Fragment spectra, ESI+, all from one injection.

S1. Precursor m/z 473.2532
strong (>30%): 59.0605 69.0698 [C5H9+] 121.1008 [C9H13+] 163.1112 [C11H15O+] 193.0854 [C11H13O3+] 207.1006 [C12H15O3+] 219.1009 [C13H15O3+] 235.0954 [C13H15O4+] 423.2149 [C26H31O5+ (CH6O2 lost)] 455.2458
Identity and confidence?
Best ion formula, uncertain: C27H37O7+. This scan alone may not settle the call. Confidence 0.56. Eluted at 5.7 min.

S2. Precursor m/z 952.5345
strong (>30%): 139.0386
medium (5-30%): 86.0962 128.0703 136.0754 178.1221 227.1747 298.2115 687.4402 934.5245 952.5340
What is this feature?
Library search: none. Formula: undetermined. Precursor loses H2O to 934.5245. Small ions: 139.0386 C7H7O3+, 136.0754 C8H10NO+, 128.0703 C6H10NO2+, 86.0962 C5H12N+. Commonly read as 86.0962 (leucine or isoleucine immonium), though other structures fit. Eluted at 5.5 min.

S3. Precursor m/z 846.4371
strong (>30%): 119.0852 [C9H11+] 135.0800 [C9H11O+]
medium (5-30%): 120.0885 281.1374 [C15H21O5+] 415.2100 [C24H31O6+]
weak (<5%): 69.0334 107.0852 129.0542 184.1690 416.2139
Annotation?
Tentatively Dimethyldibenzylidene sorbitol, Cc1ccc(C2OC3COC(c4ccc(C)c(C)c4)OC3C(C(O)CO)O2)cc1C or a related isomer (C24H30O6, [2M+NH4]+). This ion alone may not settle the call. Confidence 0.63. Eluted at 5.8 min.

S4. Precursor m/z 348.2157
strong (>30%): 303.1579 [C18H23O4+ (C2H7N lost)]
medium (5-30%): 181.0489 [C9H9O4+] 248.1035 [C14H16O4+•] 304.1614
weak (<5%): 81.0696 [C6H9+] 109.1009 [C8H13+] 123.0435 163.1111 [C11H15O+] 221.1151 348.2209
Best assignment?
Best ion formula, uncertain: C20H30NO4+. Confidence 0.59. Eluted at 5.6 min.

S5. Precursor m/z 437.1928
strong (>30%): 133.1008 [C10H13+] 161.0956 [C11H13O+] 437.1942 [C26H29O6+ precursor]
medium (5-30%): 91.0540 [C7H7+] 105.0696 [C8H9+] 119.0488 [C8H7O+] 119.0852 [C9H11+] 174.0670 [C11H10O2+•] 203.1061 [C13H15O2+] 365.2097 [C24H29O3+ (C2O3 lost)]
Best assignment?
Best ion formula, uncertain: C26H29O6+. May be an in-source fragment. Confidence 0.84. Eluted at 5.7 min.

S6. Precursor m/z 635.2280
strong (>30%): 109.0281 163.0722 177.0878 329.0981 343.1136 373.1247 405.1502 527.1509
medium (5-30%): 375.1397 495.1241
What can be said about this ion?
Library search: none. Formula: undetermined. Small ions: 109.0281 C6H5O2+. Eluted at 5.6 min.

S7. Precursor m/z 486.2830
strong (>30%): 121.1008 [C9H13+] 277.1061 [C15H17O5+] 441.2256 [C26H33O6+ (C2H7N lost)]
medium (5-30%): 69.0698 [C5H9+] 93.0697 [C7H9+] 145.1009 [C11H13+] 163.1112 [C11H15O+] 203.1062 [C13H15O2+] 215.0697 [C13H11O3+] 442.2289
What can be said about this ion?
Ion C28H40NO6+, likely [M+NH4]+ of C28H36O6; structure open. Confidence 0.73. Eluted at 5.6 min.

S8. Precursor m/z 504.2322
strong (>30%): 299.0876 [C12H20KO6+] 463.2071
medium (5-30%): 300.0910 464.2104
Which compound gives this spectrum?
Best ion formula, uncertain: C23H40KNNaO7+. This ion alone may not settle the call. Confidence 0.51. Eluted at 5.6 min.

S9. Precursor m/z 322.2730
strong (>30%): 62.0601 [C2H8NO+]
medium (5-30%): 67.0541 [C5H7+] 81.0696 [C6H9+] 95.0853 [C7H11+] 107.0853 [C8H11+] 109.1009 [C8H13+] 121.1008 [C9H13+] 243.2101 [C18H27+ (C2H9NO2 lost)] 261.2206 [C18H29O+ (C2H7NO lost)] 322.2729 [C20H36NO2+ precursor]
What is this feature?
A weak lead: NAE 18:3, C20H35NO2, [M+H]+. Confidence 0.97. Eluted at 5.8 min.

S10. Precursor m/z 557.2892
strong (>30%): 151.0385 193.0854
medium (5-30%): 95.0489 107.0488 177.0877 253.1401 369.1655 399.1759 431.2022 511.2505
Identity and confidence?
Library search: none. Formula: undetermined. Small ions: 107.0488 C7H7O+, 95.0489 C6H7O+. Eluted at 5.6 min.

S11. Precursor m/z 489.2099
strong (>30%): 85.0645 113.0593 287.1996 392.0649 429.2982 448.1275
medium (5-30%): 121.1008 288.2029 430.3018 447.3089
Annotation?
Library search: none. Formula: undetermined. Small ions: 121.1008 C9H13+, 113.0593 C6H9O2+, 85.0645 C5H9O+. Eluted at 5.5 min.

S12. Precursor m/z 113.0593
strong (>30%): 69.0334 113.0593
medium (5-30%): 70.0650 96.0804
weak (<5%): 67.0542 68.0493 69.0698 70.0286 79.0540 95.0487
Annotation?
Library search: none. Formula: undetermined. Small ions: 79.0540 C6H7+, 69.0698 C5H9+, 69.0334 C4H5O+, 67.0542 C5H7+. Eluted at 5.8 min.

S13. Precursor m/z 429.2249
strong (>30%): 69.0698 [C5H9+] 107.0489 [C7H7O+] 121.1008 [C9H13+] 163.1111 [C11H15O+] 214.1068 269.1892 [C19H25O+] 293.1009 [C15H17O6+] 411.2154 [C25H31O5+ (H2O lost)] 411.2877 412.2831
Which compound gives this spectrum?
Ion C25H33O6+, likely [M+H]+ of C25H32O6; structure open. Confidence 0.83. Eluted at 5.7 min.

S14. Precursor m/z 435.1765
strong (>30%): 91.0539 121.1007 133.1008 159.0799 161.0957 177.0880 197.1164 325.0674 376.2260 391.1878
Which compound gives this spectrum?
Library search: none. Formula: undetermined. Precursor loses CO2 to 391.1878. Small ions: 133.1008 C10H13+, 121.1007 C9H13+, 91.0539 C7H7+. Commonly read as 91.0539 (benzyl or tropylium), though other structures fit. Eluted at 5.5 min.

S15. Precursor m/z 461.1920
strong (>30%): 119.0853 [C9H11+] 461.1920 [C26H30NaO6+ precursor]
medium (5-30%): 120.0886 135.0801 [C9H11O+]
weak (<5%): 69.0334 [C4H5O+] 107.0853 [C8H11+] 136.0836 299.0883 [C15H16NaO5+] 415.2093 443.2748
What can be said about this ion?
Ion C26H30NaO6+, likely [M+Na]+ of C26H30O6; structure open. This ion alone may not settle the call. Confidence 0.83. Eluted at 5.5 min.

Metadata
Species: Alternaria
Acquired on: Q Exactive
Sample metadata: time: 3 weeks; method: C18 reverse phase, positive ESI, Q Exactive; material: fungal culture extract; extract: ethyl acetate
Study: Chemical and Genetic Fungal Diversity
Keywords: LCMS, ALTERNARIA
Accession: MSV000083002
